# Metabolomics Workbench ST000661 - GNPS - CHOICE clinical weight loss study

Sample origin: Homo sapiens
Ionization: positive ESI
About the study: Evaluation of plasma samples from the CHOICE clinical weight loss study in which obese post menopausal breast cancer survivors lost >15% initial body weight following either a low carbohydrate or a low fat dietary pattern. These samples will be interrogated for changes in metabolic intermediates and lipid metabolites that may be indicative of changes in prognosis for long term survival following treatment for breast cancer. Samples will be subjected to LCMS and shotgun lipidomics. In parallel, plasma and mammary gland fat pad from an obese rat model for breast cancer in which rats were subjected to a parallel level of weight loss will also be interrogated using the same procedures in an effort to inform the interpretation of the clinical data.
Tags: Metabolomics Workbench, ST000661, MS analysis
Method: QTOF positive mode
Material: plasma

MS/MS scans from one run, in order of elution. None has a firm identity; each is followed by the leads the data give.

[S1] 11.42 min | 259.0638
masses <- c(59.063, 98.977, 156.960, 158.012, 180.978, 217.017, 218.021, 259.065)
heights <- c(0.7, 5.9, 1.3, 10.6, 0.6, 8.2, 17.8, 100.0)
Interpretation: Probably not a sample metabolite as such: iron adduct ion, FeC13H17NO+. (p = 0.67)

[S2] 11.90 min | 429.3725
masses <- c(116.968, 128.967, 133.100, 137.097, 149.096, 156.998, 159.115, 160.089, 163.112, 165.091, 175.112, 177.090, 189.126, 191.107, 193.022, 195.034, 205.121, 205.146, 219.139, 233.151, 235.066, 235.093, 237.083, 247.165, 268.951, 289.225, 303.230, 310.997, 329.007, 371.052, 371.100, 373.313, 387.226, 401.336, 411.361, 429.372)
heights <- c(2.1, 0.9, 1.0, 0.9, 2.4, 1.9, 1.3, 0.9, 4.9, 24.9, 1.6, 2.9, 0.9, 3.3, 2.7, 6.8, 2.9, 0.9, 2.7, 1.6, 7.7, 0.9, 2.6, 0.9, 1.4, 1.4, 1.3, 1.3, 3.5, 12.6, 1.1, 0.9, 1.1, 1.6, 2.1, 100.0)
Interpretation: Likely formula C29H48O2 ([M+H]+, ion C29H49O2+).

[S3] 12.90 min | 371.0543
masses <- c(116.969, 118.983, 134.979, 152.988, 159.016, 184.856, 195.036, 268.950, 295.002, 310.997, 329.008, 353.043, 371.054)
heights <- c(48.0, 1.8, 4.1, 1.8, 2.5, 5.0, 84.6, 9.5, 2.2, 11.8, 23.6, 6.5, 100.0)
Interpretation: Likely metal adduct ion. (p = 0.78)

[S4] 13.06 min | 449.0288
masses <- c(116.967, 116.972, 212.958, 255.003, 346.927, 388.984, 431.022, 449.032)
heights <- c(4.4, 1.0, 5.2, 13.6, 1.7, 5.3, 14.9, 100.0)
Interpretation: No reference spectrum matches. Ranked ion formulas (unconfirmed): C15H16FN2O9P2+ (score 0.21, explains 94%).

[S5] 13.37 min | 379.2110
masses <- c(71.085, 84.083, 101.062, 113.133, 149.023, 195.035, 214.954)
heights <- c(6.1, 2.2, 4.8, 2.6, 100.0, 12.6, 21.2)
ion <- c("C5H11+", NA, NA, NA, "C8H5O3+", NA, NA)
Interpretation: Best ion formula, uncertain: C21H31O6+. Class: Benzene and substituted derivatives. (p = 0.59)
